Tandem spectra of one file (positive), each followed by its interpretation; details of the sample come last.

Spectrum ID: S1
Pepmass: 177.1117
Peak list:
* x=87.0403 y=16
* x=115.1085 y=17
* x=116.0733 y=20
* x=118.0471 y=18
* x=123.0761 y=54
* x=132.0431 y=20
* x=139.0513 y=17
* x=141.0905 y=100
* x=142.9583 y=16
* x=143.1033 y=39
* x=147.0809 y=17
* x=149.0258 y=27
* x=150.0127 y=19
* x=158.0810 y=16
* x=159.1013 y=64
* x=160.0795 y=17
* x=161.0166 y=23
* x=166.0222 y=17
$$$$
The ion is C8H17O4+. Much of the strong signal is not assigned to this ion. Observed at 97 s.

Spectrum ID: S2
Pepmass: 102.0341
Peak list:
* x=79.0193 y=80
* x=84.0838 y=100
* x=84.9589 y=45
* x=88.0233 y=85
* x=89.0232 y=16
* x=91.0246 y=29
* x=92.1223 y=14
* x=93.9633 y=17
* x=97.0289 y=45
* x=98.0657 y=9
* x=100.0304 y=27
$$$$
Not annotated. Observed at 48 s.

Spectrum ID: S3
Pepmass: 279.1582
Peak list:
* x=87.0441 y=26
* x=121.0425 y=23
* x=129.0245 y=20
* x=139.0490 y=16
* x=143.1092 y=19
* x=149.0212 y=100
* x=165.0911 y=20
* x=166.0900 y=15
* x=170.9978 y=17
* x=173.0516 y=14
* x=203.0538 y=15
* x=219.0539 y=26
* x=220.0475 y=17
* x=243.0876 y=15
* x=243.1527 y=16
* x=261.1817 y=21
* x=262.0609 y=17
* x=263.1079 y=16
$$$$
Ion formula probably C16H23O4+. A better scan would help confirm this. Much of the strong signal is not assigned to this ion. Observed at 98 s.

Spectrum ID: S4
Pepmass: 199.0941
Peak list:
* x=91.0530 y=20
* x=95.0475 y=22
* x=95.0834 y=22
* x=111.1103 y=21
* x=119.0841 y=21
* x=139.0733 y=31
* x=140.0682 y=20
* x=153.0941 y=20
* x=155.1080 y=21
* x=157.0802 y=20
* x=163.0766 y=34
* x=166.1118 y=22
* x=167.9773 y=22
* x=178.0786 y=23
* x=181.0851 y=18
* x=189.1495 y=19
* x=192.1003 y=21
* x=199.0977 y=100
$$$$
Neutral losses: C2H4O2 to 139.0733. Observed at 92 s.

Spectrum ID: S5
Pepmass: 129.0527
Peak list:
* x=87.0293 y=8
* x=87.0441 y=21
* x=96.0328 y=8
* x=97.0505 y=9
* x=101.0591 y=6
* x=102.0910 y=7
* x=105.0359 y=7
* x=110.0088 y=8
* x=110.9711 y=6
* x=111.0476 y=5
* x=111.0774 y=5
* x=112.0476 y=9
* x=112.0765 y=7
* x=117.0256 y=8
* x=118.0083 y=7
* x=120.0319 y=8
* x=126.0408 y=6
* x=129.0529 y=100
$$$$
[M+Na]+ of C4H10O3, probably Diethylene glycol, OCCOCCO. Observed at 53 s.

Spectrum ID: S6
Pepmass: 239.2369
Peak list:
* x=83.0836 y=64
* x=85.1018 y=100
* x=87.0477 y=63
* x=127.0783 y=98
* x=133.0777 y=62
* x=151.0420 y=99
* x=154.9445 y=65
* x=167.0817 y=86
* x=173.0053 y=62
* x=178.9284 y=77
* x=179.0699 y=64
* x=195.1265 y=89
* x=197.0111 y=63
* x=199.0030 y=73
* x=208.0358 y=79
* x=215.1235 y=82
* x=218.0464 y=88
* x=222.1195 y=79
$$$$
Ion formula probably C16H31O+. Much of the strong signal is not assigned to this ion. Observed at 60 s.

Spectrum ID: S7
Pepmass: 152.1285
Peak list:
* x=91.0387 y=8
* x=93.0348 y=7
* x=93.0693 y=7
* x=107.0862 y=7
* x=107.9644 y=7
* x=109.0221 y=7
* x=110.0359 y=7
* x=111.0801 y=7
* x=112.0155 y=9
* x=120.0848 y=9
* x=125.0584 y=7
* x=128.0193 y=9
* x=131.0263 y=7
* x=134.1073 y=9
* x=135.1016 y=100 [C6H15O3+ (NH3 lost)]
* x=141.0630 y=8
* x=146.0308 y=8
* x=152.1295 y=15 [precursor]
$$$$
Ion formula probably C6H18NO3+. Observed at 53 s.

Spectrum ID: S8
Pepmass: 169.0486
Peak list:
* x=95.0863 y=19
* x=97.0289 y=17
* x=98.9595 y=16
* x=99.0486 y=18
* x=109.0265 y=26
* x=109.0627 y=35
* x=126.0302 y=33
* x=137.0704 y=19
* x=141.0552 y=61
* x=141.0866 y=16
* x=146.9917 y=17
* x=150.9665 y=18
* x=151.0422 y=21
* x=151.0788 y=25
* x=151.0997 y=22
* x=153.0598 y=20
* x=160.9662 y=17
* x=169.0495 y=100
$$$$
Ion formula probably C8H9O4+. A better scan would help confirm this. Much of the strong signal is not assigned to this ion. Observed at 84 s.

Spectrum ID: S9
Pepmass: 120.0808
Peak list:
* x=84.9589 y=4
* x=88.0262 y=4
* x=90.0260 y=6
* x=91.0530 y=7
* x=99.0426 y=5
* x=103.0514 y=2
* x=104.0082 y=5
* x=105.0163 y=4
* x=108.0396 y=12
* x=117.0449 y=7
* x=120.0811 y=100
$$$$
Ion formula probably C8H10N+. Observed at 50 s.

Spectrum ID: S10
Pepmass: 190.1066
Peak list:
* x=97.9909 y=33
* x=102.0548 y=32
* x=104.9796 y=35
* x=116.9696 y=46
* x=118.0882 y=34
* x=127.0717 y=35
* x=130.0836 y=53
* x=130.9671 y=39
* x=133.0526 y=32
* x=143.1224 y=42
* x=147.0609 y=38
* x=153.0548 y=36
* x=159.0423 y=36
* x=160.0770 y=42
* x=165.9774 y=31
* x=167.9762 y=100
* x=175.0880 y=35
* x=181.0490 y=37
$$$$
Ion formula probably C8H16NO4+. A better scan would help confirm this. Much of the strong signal is not assigned to this ion. Observed at 98 s.

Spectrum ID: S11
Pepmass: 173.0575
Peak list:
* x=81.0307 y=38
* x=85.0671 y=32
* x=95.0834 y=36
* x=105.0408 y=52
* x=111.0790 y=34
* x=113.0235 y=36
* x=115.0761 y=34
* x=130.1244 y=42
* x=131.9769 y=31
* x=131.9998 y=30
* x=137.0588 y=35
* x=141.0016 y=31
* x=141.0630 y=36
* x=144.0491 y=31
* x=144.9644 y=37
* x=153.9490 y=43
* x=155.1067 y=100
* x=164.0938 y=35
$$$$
Ion formula probably C6H14KO3+. Another ion of the same compound would help confirm this. Much of the strong signal is not assigned to this ion. Observed at 81 s.

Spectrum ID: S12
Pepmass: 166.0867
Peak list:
* x=84.9589 y=2
* x=103.0536 y=6 [C8H7+ (CH5NO2 lost)]
* x=120.0811 y=100 [C8H10N+ (CH2O2 lost)]
* x=120.1103 y=2
* x=121.0825 y=11
* x=123.0837 y=2
* x=124.0443 y=2
* x=124.9583 y=2
* x=125.9820 y=3
* x=131.0514 y=3
* x=131.0695 y=3
* x=133.0228 y=2
* x=146.0412 y=2
* x=146.0676 y=2
* x=147.0858 y=2
* x=149.0592 y=3
* x=154.0723 y=2
* x=166.0869 y=75 [precursor]
$$$$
C9H12NO2+; most likely C9H11NO2 as [M+H]+. No structure assigned. A better scan would help confirm this. Observed at 50 s.
Chance of each structure: 19% Phenylalanine, NC(Cc1ccccc1)C(=O)O as [M+H]+; 3% Cinnamic acid, O=C(O)C=Cc1ccccc1 as [M+NH4]+; 78% something else

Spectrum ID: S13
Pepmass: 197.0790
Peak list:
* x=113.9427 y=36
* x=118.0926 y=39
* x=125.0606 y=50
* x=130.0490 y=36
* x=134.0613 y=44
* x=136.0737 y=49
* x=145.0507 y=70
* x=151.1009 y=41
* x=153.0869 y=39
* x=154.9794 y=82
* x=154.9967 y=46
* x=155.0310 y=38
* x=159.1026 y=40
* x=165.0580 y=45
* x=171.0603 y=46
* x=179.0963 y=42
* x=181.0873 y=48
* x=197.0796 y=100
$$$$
Neutral losses: C3H6 to 155.0310. Small ions: 125.0606 C7H9O2+. Observed at 63 s.

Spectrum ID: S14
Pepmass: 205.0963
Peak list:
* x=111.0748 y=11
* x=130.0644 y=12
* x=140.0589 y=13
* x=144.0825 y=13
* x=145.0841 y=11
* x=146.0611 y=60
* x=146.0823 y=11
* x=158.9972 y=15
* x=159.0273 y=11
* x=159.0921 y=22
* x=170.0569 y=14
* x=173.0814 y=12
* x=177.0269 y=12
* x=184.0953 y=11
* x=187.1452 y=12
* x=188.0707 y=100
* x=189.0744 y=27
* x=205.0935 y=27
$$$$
Ion formula probably C11H13N2O2+. Observed at 52 s.

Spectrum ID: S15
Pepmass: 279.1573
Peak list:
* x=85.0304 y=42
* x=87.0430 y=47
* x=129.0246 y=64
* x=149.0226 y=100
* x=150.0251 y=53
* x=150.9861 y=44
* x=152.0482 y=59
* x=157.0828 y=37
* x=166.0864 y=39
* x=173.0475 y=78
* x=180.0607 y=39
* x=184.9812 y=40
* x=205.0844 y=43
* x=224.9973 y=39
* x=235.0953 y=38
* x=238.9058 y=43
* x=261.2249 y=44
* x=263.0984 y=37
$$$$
Ion formula probably C16H23O4+. A better scan would help confirm this. Much of the strong signal is not assigned to this ion. Observed at 63 s.

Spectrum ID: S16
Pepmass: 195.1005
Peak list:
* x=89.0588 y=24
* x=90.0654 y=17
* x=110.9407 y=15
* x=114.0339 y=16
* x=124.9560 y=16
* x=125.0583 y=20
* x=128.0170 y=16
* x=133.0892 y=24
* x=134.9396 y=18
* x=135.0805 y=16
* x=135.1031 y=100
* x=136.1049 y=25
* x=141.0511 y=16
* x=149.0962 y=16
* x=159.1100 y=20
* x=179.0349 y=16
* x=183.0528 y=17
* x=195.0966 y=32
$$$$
Ion formula probably C11H15O3+. The call may need more than this one scan. Much of the strong signal is not assigned to this ion. Observed at 92 s.

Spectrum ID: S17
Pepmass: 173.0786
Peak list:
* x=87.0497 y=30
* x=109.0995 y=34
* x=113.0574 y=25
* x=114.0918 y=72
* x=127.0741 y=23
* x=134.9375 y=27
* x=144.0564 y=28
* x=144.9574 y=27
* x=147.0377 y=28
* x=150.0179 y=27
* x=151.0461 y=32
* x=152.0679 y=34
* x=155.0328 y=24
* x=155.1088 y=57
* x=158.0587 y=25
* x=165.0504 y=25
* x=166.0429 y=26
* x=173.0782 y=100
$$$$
Neutral losses: CH2O2 to 127.0741, C2H4O2 to 113.0574. Observed at 56 s.

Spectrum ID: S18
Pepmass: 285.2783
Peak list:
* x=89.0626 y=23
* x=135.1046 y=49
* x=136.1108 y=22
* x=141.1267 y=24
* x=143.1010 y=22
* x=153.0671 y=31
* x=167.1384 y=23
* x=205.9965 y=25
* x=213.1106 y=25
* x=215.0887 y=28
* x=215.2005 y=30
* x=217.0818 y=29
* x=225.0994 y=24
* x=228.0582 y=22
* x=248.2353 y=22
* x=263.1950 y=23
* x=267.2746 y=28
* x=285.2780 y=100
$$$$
Ion formula probably C18H37O2+. Much of the strong signal is not assigned to this ion. Observed at 97 s.

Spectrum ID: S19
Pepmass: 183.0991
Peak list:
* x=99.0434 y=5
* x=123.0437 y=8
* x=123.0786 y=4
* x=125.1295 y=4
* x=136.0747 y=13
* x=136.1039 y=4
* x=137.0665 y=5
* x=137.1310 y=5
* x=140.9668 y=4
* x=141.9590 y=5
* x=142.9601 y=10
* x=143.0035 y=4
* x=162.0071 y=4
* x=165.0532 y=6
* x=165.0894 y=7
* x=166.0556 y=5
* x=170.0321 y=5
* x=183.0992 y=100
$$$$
Neutral losses: H2O to 165.0894, C2H4O2 to 123.0786. Observed at 47 s.

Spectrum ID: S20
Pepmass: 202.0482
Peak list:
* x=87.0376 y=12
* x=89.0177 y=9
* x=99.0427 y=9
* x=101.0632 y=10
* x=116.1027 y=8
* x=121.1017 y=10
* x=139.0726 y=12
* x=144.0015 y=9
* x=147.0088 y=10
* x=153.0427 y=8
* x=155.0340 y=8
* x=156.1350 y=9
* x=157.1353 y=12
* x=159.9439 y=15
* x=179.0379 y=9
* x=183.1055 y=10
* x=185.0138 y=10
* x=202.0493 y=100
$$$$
No annotation. Observed at 56 s.

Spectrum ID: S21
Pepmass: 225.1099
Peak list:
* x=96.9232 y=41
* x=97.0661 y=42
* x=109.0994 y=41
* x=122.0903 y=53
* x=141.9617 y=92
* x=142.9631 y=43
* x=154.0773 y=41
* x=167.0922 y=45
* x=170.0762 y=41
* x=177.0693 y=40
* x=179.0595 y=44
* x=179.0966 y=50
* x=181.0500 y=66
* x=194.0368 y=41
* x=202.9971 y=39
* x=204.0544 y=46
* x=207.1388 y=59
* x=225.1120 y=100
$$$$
Unassigned. Observed at 66 s.

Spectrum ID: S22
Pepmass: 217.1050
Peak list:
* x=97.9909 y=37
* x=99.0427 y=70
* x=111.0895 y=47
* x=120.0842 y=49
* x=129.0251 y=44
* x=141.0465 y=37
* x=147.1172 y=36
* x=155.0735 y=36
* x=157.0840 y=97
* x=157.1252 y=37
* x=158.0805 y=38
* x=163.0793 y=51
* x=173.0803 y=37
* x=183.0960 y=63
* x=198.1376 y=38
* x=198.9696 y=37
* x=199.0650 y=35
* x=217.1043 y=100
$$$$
Neutral losses: C2H4O2 to 157.0840. Observed at 77 s.

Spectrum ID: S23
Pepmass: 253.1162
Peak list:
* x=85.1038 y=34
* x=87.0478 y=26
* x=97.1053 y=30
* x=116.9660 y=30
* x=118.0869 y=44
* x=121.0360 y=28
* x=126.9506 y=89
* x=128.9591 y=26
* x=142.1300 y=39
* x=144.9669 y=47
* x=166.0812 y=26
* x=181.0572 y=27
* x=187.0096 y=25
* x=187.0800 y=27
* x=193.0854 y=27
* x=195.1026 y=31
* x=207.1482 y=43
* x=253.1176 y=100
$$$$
Small ions: 118.0869 C5H12NO2+. Observed at 63 s.

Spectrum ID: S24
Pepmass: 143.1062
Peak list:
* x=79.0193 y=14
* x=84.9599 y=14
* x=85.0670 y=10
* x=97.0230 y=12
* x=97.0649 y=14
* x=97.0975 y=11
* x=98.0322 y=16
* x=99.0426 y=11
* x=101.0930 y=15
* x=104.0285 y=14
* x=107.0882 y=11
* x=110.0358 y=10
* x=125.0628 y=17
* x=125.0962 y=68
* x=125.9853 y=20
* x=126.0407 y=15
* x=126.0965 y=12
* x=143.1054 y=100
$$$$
The ion is C8H15O2+. Observed at 52 s.

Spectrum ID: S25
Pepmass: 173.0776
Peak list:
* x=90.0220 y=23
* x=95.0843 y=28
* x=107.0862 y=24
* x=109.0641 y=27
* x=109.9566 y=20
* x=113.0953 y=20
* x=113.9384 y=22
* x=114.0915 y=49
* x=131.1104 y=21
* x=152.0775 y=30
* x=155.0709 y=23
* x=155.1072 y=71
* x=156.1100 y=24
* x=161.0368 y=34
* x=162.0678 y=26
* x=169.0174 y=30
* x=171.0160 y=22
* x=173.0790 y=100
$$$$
No confident match or formula. Observed at 98 s.

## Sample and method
Organism: Homo sapiens
Acquired on: maXis
Study design: MS/MS data were collected from the skin of people living in towns and from surfaces in their homes (walls and floors of living room, bedroom, kitchen and bathroom). The study looks at how urbanization and house features shape the chemistry of skin and the built environment.
Material: skin of right hand
Title: Amazon urbanization skin and environmental samples
MassIVE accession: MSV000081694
